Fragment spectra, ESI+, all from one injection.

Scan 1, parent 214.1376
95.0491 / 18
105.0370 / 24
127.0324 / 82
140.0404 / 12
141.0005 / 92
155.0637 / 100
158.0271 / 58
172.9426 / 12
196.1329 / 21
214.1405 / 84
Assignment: Precursor loses C3H9N to 155.0637. No confident formula. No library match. tR 0.8 min.

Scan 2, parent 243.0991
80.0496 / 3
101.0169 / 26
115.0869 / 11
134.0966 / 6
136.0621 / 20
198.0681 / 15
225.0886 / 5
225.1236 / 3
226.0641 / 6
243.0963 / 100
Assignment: Precursor loses H2O to 225.0886. Fragments with one fitting formula: 136.0621 C5H6N5+, 134.0966 C9H12N+, 115.0869 C5H11N2O+, 80.0496 C5H6N+. Commonly read as 136.0621 (protonated adenine), though other structures fit. No confident formula. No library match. tR 0.9 min.

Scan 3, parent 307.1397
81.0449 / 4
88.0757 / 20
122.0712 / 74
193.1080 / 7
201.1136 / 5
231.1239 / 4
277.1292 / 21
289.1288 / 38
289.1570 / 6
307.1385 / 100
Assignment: Precursor loses H2O to 289.1288, CH2O to 277.1292. Formula candidates: C14H19N4O4+, score 0.88. Top candidate: [M+H]+ of C14H18N4O4. Under C14H19N4O4+: fragments: 289.1288 C14H17N4O3+, 277.1292 C13H17N4O3+, 231.1239 C12H15N4O+, 201.1136 C11H13N4+, 193.1080 C9H13N4O+, 122.0712 C6H8N3+, 88.0757 C4H10NO+, 81.0449 C4H5N2+. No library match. tR 2.3 min.

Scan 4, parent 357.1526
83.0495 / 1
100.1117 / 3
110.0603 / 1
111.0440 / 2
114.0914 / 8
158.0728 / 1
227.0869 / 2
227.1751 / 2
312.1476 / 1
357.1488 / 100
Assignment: Fragments with one fitting formula: 114.0914 C6H12NO+, 111.0440 C6H7O2+, 110.0603 C6H8NO+, 100.1117 C6H14N+, 83.0495 C5H7O+. No confident formula. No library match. tR 2.6 min.

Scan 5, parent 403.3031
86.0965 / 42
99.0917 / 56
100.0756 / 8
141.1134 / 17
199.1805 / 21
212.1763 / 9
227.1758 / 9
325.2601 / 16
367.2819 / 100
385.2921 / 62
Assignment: Precursor loses H2O to 385.2921, 2 H2O to 367.2819. Formula candidates: C18H39N6O4+, score 0.89. Top candidate: [M+H]+ of C18H38N6O4. Under C18H39N6O4+: assigned ions: 385.2921 C18H37N6O3+, 367.2819 C18H35N6O2+, 325.2601 C17H33N4O2+, 227.1758 C12H23N2O2+, 212.1763 C11H22N3O+, 199.1805 C11H23N2O+, 141.1134 C6H13N4+, 100.0756 C5H10NO+, 99.0917 C5H11N2+, 86.0965 C5H12N+. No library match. tR 3.0 min.

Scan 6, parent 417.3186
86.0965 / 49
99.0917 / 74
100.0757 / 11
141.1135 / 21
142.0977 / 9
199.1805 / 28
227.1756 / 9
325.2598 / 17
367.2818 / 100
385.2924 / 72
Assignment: Precursor loses CH4O to 385.2924. Fragments with one fitting formula: 142.0977 C6H12N3O+, 141.1135 C6H13N4+, 100.0757 C5H10NO+, 99.0917 C5H11N2+, 86.0965 C5H12N+. Commonly read as 86.0965 (leucine or isoleucine immonium), though other structures fit. No confident formula. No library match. tR 3.4 min.

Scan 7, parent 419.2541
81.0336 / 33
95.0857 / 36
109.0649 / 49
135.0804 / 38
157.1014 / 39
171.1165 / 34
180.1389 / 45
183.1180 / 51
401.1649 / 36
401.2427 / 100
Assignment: Precursor loses H2O to 401.2427. Fragments with one fitting formula: 171.1165 C13H15+, 157.1014 C12H13+, 135.0804 C9H11O+, 109.0649 C7H9O+, 95.0857 C7H11+, 81.0336 C5H5O+. No confident formula. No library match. tR 4.0 min.

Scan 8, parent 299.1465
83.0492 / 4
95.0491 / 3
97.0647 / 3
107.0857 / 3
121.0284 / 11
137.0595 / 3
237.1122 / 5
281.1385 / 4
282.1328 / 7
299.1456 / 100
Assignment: Fragments with one fitting formula: 107.0857 C8H11+, 97.0647 C6H9O+, 95.0491 C6H7O+, 83.0492 C5H7O+. No confident formula. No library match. tR 4.1 min.

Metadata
Source given for the study: environmental samples
Acquired on: Q Exactive
Sample: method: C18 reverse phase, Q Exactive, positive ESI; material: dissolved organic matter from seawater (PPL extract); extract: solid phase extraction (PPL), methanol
Title: Lab ETNP 2017 and 2018
Tags: DOM, marine metabolomes
Accession: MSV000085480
